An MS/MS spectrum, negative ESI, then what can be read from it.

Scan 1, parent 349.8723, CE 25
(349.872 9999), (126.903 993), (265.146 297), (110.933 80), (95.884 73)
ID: Likely inorganic or metal-containing ion. This scan alone may not settle the call. Observed at 986 s.

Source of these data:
Source: Mus musculus
Acquired on: Thermo Q Exactive Plus Orbitrap
Study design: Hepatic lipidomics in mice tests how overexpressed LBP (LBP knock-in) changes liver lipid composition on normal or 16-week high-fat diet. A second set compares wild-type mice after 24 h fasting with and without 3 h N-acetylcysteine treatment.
Material: liver
Genotype: LBP overexpression knock-in (LBP KI/KI)
Time: 16 weeks
Treatment: high-fat diet
Method: negative mode, reversed phase C18
Study: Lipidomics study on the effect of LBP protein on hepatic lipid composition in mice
